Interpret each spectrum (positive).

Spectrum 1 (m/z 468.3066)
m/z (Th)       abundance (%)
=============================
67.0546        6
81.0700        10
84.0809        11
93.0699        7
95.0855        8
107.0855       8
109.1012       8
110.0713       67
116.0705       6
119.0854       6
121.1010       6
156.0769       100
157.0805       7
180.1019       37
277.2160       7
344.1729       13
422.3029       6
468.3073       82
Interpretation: Ion C24H42N3O6+, likely [M+H]+ of C24H41N3O6; structure open. Confidence 0.78. RT = 192 s.
Fragment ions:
  468.3073 = C24H42N3O6+ (precursor)
  422.3029 = C23H40N3O4+
  277.2160 = C18H29O2+
  180.1019 = C10H14NO2+
  156.0769 = C6H10N3O2+
  119.0854 = C9H11+
  116.0705 = C5H10NO2+
  110.0713 = C5H8N3+
  109.1012 = C8H13+
  107.0855 = C8H11+
  95.0855 = C7H11+
  93.0699 = C7H9+
  84.0809 = C5H10N+
  81.0700 = C6H9+
  67.0546 = C5H7+
Chance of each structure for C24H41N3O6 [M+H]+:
  CCCCCCCCC1OOC(CCCCCCCC(=O)NC(Cc2cnc[nH]2)C(=O)O)O1 (in silico), p=0.11
  not listed, p=0.89

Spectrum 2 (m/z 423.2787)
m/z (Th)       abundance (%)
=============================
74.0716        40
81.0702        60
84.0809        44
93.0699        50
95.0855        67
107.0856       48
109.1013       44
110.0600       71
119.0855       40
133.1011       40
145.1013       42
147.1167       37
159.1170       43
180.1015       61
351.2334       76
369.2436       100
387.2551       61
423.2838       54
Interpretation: Fragments with one fitting formula: 159.1170 C12H15+, 147.1167 C11H15+, 145.1013 C11H13+, 119.0855 C9H11+, 109.1013 C8H13+, 107.0856 C8H11+, 95.0855 C7H11+, 93.0699 C7H9+, 84.0809 C5H10N+, 81.0702 C6H9+, 74.0716 C2H8N3+. Often a marker: 84.0809 (lysine or pipecolate immonium); isomers are possible. Ranked ion formulas (unconfirmed): C22H39N4O2S+ (94% of fragment height). RT = 198 s

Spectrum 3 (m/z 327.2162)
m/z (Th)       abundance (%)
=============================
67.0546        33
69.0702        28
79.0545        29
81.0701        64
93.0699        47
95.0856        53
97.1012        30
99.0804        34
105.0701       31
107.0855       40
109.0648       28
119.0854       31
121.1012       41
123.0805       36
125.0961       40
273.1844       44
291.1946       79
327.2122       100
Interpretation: Neutral losses: 2 H2O to 291.1946, 3 H2O to 273.1844. Fragments with one fitting formula: 123.0805 C8H11O+, 119.0854 C9H11+, 107.0855 C8H11+, 105.0701 C8H9+, 97.1012 C7H13+, 95.0856 C7H11+, 93.0699 C7H9+, 81.0701 C6H9+, 79.0545 C6H7+, 69.0702 C5H9+, 67.0546 C5H7+. RT = 184 s

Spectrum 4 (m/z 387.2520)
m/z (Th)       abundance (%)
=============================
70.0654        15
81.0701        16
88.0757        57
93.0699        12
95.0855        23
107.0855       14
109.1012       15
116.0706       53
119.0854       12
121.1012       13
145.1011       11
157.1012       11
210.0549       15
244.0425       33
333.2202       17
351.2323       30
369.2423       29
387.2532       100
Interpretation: Neutral losses: H2O to 369.2423, 2 H2O to 351.2323, 3 H2O to 333.2202. Fragments with one fitting formula: 157.1012 C12H13+, 145.1011 C11H13+, 119.0854 C9H11+, 116.0706 C5H10NO2+, 109.1012 C8H13+, 107.0855 C8H11+, 95.0855 C7H11+, 93.0699 C7H9+, 88.0757 C4H10NO+, 81.0701 C6H9+, 70.0654 C4H8N+. Often a marker: 70.0654 (proline immonium); isomers are possible. RT = 232 s

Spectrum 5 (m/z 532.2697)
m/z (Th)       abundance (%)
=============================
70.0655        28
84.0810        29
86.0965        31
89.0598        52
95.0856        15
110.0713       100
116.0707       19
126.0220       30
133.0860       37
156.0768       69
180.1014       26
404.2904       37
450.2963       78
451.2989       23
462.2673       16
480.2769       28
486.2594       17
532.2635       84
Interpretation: Fragments with one fitting formula: 116.0707 C5H10NO2+, 95.0856 C7H11+, 89.0598 C4H9O2+, 86.0965 C5H12N+, 84.0810 C5H10N+, 70.0655 C4H8N+. Often a marker: 89.0598 (polyethylene glycol unit), 86.0965 (leucine or isoleucine immonium), 84.0810 (lysine or pipecolate immonium); isomers are possible. RT = 182 s

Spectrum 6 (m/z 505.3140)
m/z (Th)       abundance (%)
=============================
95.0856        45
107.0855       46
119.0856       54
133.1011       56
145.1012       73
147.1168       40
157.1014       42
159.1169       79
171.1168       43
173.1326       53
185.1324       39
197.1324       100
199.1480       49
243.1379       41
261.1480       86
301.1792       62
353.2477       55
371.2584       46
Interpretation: Ion C29H45O7+, likely [M+H]+ of C29H44O7; structure open. Confidence 0.71. RT = 208 s.
Fragment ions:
  371.2584 = C24H35O3+
  353.2477 = C24H33O2+
  301.1792 = C19H25O3+
  261.1480 = C16H21O3+
  243.1379 = C16H19O2+
  199.1480 = C15H19+
  197.1324 = C15H17+
  185.1324 = C14H17+
  173.1326 = C13H17+
  171.1168 = C13H15+
  159.1169 = C12H15+
  157.1014 = C12H13+
  147.1168 = C11H15+
  145.1012 = C11H13+
  119.0856 = C9H11+
  107.0855 = C8H11+
  95.0856 = C7H11+
Chance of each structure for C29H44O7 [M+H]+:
  COC(=O)CCC(C)C1CCC2C3C(OC(C)=O)CC4CC(OC(C)=O)CCC4(C)C3CC(=O)C12C, p=0.05
  COC(=O)CCC(C)C1CCC2C3C(OC(C)=O)CC4C(OC(C)=O)C(=O)CCC4(C)C3CCC12C, p=0.04
  COC(=O)CCC(C)C1CCC2C3CCC4CC(OC(C)=O)CCC4(C)C3C(=O)C(OC(C)=O)C12C, p=0.04
  not listed, p=0.87

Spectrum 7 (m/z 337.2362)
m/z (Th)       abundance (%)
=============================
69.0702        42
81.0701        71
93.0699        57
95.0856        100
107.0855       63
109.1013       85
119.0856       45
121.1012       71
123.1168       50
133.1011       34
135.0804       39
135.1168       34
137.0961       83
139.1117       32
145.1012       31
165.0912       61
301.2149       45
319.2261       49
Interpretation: Neutral losses: H2O to 319.2261, 2 H2O to 301.2149. Fragments with one fitting formula: 145.1012 C11H13+, 137.0961 C9H13O+, 135.1168 C10H15+, 123.1168 C9H15+, 119.0856 C9H11+, 109.1013 C8H13+, 107.0855 C8H11+, 95.0856 C7H11+, 93.0699 C7H9+, 81.0701 C6H9+, 69.0702 C5H9+. RT = 201 s

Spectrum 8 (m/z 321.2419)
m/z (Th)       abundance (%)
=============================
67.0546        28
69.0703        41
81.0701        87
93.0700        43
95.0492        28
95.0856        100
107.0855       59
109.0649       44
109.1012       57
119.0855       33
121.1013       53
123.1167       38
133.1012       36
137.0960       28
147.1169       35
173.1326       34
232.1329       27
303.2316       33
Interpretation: Neutral losses: H2O to 303.2316. Fragments with one fitting formula: 173.1326 C13H17+, 147.1169 C11H15+, 123.1167 C9H15+, 119.0855 C9H11+, 109.1012 C8H13+, 109.0649 C7H9O+, 107.0855 C8H11+, 95.0856 C7H11+, 95.0492 C6H7O+, 93.0700 C7H9+, 81.0701 C6H9+, 69.0703 C5H9+, 67.0546 C5H7+. RT = 198 s

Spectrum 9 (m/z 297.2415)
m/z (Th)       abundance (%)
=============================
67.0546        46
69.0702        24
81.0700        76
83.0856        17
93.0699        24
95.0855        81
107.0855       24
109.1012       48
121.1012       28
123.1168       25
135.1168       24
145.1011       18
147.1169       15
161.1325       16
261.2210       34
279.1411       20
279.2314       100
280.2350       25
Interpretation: Tentatively the lipid FA 18:1;O2 (C18H34O4, [M+H-H2O]+). Confidence 0.55. RT = 225 s.
Fragment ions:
  279.2314 = C18H31O2+
  261.2210 = C18H29O+
  161.1325 = C12H17+
  147.1169 = C11H15+
  145.1011 = C11H13+
  135.1168 = C10H15+
  123.1168 = C9H15+
  109.1012 = C8H13+
  107.0855 = C8H11+
  95.0855 = C7H11+
  93.0699 = C7H9+
  83.0856 = C6H11+
  81.0700 = C6H9+
  69.0702 = C5H9+
  67.0546 = C5H7+

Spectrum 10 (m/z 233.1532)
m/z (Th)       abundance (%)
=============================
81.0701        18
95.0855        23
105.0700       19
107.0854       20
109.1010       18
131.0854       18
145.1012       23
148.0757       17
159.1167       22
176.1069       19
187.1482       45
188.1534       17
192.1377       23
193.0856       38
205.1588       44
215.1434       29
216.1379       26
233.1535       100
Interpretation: Neutral losses: H2O to 215.1434, CO to 205.1588, CH2O2 to 187.1482. Fragments with one fitting formula: 159.1167 C12H15+, 145.1012 C11H13+, 131.0854 C10H11+, 109.1010 C8H13+, 107.0854 C8H11+, 105.0700 C8H9+, 95.0855 C7H11+, 81.0701 C6H9+. RT = 199 s

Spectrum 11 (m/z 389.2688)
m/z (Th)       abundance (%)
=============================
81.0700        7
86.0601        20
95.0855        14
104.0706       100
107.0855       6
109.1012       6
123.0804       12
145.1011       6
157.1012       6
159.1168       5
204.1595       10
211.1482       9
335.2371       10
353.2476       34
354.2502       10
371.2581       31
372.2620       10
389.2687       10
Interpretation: Tentative composition C24H37O4+. Much of the strong signal is not assigned to this ion. RT = 185 s

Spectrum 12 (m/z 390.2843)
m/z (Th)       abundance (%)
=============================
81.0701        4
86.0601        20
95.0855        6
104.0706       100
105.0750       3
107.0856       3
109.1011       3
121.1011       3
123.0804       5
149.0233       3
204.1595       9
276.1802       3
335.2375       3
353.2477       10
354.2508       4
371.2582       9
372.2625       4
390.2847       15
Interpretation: Tentative composition C20H40NO6+. This scan alone may not settle the call. Confidence 0.75. RT = 184 s.
Fragment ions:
  390.2847 = C20H40NO6+ (precursor)
  204.1595 = C10H22NO3+
  123.0804 = C8H11O+
  95.0855 = C7H11+

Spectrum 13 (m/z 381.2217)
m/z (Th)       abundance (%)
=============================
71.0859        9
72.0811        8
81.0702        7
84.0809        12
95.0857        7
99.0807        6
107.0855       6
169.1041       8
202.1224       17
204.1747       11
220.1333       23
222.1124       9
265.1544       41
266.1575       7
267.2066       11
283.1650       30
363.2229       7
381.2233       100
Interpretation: Fragments with one fitting formula: 107.0855 C8H11+, 99.0807 C6H11O+, 95.0857 C7H11+, 84.0809 C5H10N+, 81.0702 C6H9+, 72.0811 C4H10N+, 71.0859 C5H11+. Often a marker: 84.0809 (lysine or pipecolate immonium); isomers are possible. Ranked ion formulas (unconfirmed): C16H33N2O8+ (83% of fragment height). RT = 215 s

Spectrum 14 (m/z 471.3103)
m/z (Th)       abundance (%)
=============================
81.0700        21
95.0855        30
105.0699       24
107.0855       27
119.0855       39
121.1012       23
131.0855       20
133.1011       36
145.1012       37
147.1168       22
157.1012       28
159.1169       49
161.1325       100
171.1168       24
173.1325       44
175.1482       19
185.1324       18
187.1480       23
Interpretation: Ion C29H43O5+, likely [M+H]+ of C29H42O5; structure open. Confidence 0.86. RT = 214 s.
Fragment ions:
  187.1480 = C14H19+
  185.1324 = C14H17+
  175.1482 = C13H19+
  173.1325 = C13H17+
  171.1168 = C13H15+
  161.1325 = C12H17+
  159.1169 = C12H15+
  157.1012 = C12H13+
  147.1168 = C11H15+
  145.1012 = C11H13+
  131.0855 = C10H11+
  119.0855 = C9H11+
  107.0855 = C8H11+
  105.0699 = C8H9+
  95.0855 = C7H11+
  81.0700 = C6H9+

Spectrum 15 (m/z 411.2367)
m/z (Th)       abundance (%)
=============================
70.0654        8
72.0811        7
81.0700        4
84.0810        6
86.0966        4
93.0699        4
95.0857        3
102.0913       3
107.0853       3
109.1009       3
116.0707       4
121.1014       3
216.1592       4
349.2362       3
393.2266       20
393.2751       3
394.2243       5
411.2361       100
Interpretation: Neutral losses: H2O to 393.2266. Fragments with one fitting formula: 116.0707 C5H10NO2+, 109.1009 C8H13+, 107.0853 C8H11+, 95.0857 C7H11+, 93.0699 C7H9+, 86.0966 C5H12N+, 84.0810 C5H10N+, 81.0700 C6H9+, 72.0811 C4H10N+, 70.0654 C4H8N+. Often a marker: 86.0966 (leucine or isoleucine immonium), 84.0810 (lysine or pipecolate immonium), 70.0654 (proline immonium); isomers are possible. Ranked ion formulas (unconfirmed): C23H31N4O3+ (90% of fragment height). RT = 175 s

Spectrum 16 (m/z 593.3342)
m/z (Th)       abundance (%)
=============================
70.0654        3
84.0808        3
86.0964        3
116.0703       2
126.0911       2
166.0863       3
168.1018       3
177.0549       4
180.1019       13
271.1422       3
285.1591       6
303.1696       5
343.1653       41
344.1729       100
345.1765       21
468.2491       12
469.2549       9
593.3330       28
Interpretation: Ion C33H45N4O6+, likely [M+H]+ of C33H44N4O6; structure open. Class: Tetrapyrroles and derivatives. Confidence 0.72. RT = 214 s.
Fragment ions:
  593.3330 = C33H45N4O6+ (precursor)
  468.2491 = C26H34N3O5+
  344.1729 = C19H24N2O4+•
  343.1653 = C19H23N2O4+
  303.1696 = C17H23N2O3+
  285.1591 = C17H21N2O2+
  180.1019 = C10H14NO2+
Chance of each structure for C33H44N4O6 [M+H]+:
  CCC1=C(C)C(Cc2[nH]c(C=C3N=C(CC4NC(=O)C(C)C4CC)C(C)=C3CCC(=O)O)c(CCC(=O)O)c2C)NC1=O (in silico), p=0.16
  not listed, p=0.84

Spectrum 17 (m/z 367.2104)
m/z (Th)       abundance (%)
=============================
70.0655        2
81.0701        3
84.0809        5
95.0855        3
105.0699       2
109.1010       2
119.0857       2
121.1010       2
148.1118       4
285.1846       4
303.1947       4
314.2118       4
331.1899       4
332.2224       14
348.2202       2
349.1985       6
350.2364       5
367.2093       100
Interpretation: Neutral losses: 2 H2O to 331.1899, CH2O2 + H2O to 303.1947. Fragments with one fitting formula: 148.1118 C10H14N+, 119.0857 C9H11+, 109.1010 C8H13+, 105.0699 C8H9+, 95.0855 C7H11+, 84.0809 C5H10N+, 81.0701 C6H9+, 70.0655 C4H8N+. Often a marker: 84.0809 (lysine or pipecolate immonium), 70.0655 (proline immonium); isomers are possible. RT = 177 s

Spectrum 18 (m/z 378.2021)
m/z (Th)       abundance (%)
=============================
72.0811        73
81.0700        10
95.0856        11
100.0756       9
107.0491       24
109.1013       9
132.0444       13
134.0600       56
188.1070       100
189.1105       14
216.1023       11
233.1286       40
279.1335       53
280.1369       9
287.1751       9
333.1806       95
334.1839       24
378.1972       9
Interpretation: Neutral losses: CH3NO to 333.1806. Fragments with one fitting formula: 109.1013 C8H13+, 95.0856 C7H11+, 81.0700 C6H9+, 72.0811 C4H10N+. Ranked ion formulas (unconfirmed): C19H28N3O5+ (92% of fragment height). RT = 184 s

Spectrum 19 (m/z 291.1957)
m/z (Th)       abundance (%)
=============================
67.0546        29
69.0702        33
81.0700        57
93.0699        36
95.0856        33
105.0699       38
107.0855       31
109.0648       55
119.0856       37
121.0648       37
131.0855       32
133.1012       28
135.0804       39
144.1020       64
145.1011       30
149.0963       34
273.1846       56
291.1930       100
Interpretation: Neutral losses: H2O to 273.1846. Fragments with one fitting formula: 149.0963 C10H13O+, 145.1011 C11H13+, 131.0855 C10H11+, 121.0648 C8H9O+, 119.0856 C9H11+, 109.0648 C7H9O+, 107.0855 C8H11+, 105.0699 C8H9+, 95.0856 C7H11+, 93.0699 C7H9+, 81.0700 C6H9+, 69.0702 C5H9+, 67.0546 C5H7+. RT = 179 s

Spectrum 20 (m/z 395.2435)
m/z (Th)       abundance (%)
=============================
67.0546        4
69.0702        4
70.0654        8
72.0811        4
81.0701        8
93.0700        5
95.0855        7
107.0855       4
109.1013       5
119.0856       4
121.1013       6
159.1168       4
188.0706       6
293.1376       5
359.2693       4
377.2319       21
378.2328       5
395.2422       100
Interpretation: Neutral losses: H2O to 377.2319. Ranked ion formulas (unconfirmed): C23H31N4O2+ (86% of fragment height). The first would be C23H30N4O2 as [M+H]+. Under C23H31N4O2+: assigned ions: 377.2319 C23H29N4O+, 188.0706 C11H10NO2+, 159.1168 C12H15+, 119.0856 C9H11+, 109.1013 C8H13+, 107.0855 C8H11+, 95.0855 C7H11+, 93.0700 C7H9+, 81.0701 C6H9+, 72.0811 C4H10N+, 70.0654 C4H8N+, 69.0702 C5H9+, 67.0546 C5H7+. RT = 213 s

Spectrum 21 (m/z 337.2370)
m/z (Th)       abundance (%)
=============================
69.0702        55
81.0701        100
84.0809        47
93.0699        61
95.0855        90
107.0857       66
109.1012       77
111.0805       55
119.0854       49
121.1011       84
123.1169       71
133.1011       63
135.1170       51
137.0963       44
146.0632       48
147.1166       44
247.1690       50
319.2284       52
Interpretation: Fragments with one fitting formula: 147.1166 C11H15+, 137.0963 C9H13O+, 135.1170 C10H15+, 123.1169 C9H15+, 119.0854 C9H11+, 111.0805 C7H11O+, 109.1012 C8H13+, 107.0857 C8H11+, 95.0855 C7H11+, 93.0699 C7H9+, 84.0809 C5H10N+, 81.0701 C6H9+, 69.0702 C5H9+. Often a marker: 84.0809 (lysine or pipecolate immonium); isomers are possible. RT = 185 s

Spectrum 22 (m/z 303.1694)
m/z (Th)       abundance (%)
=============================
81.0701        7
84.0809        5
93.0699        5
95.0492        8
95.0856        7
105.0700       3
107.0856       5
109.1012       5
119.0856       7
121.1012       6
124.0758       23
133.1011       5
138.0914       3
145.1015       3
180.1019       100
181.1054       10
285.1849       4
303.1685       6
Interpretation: Tentative composition C17H23N2O3+. Confidence 0.53. RT = 176 s.
Fragment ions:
  303.1685 = C17H23N2O3+ (precursor)
  180.1019 = C10H14NO2+
  124.0758 = C7H10NO+
  119.0856 = C9H11+
  109.1012 = C8H13+
  107.0856 = C8H11+
  95.0856 = C7H11+
  95.0492 = C6H7O+
  93.0699 = C7H9+
  84.0809 = C5H10N+
  81.0701 = C6H9+

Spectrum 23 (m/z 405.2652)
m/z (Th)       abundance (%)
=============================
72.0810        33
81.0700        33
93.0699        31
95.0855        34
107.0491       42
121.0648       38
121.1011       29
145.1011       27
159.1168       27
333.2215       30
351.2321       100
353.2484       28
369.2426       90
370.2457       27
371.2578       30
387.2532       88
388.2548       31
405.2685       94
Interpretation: Fragments with one fitting formula: 159.1168 C12H15+, 145.1011 C11H13+, 95.0855 C7H11+, 93.0699 C7H9+, 81.0700 C6H9+, 72.0810 C4H10N+. RT = 209 s

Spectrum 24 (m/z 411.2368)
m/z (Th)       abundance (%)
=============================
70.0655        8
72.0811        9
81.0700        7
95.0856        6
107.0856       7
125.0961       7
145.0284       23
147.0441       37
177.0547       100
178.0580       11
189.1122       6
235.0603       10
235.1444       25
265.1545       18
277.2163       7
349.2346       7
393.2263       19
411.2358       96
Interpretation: Tentative composition C22H35O7+. This scan alone may not settle the call. Confidence 0.75. RT = 186 s.
Fragment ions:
  411.2358 = C22H35O7+ (precursor)
  393.2263 = C22H33O6+
  277.2163 = C18H29O2+
  189.1122 = C9H17O4+
  177.0547 = C10H9O3+
  147.0441 = C9H7O2+
  145.0284 = C9H5O2+
  125.0961 = C8H13O+
  107.0856 = C8H11+
  95.0856 = C7H11+
  81.0700 = C6H9+

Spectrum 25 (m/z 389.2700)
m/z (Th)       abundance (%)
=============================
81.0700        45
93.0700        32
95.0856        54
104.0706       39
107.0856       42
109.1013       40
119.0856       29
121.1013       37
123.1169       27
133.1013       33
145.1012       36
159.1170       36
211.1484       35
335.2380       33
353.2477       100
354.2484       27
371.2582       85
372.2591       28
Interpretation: Tentative composition C24H37O4+. Class: Steroids and steroid derivatives. Confidence 0.84. RT = 207 s.
Fragment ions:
  371.2582 = C24H35O3+
  353.2477 = C24H33O2+
  335.2380 = C24H31O+
  211.1484 = C16H19+
  159.1170 = C12H15+
  145.1012 = C11H13+
  123.1169 = C9H15+
  119.0856 = C9H11+
  109.1013 = C8H13+
  107.0856 = C8H11+
  95.0856 = C7H11+
  93.0700 = C7H9+
  81.0700 = C6H9+
Chance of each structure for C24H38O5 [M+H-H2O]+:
  7-Ketodeoxycholic acid, CC(CCC(=O)O)C1CCC2C3C(=O)CC4CC(O)CCC4(C)C3CC(O)C12C, p=0.10
  not listed, p=0.90

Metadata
Sample origin: Mus musculus
MS platform: Q Exactive
Preparation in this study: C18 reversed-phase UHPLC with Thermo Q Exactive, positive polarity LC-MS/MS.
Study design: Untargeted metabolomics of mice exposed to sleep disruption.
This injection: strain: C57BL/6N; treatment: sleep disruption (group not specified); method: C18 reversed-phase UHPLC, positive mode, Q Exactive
Data set: ONR MouseStudy
MassIVE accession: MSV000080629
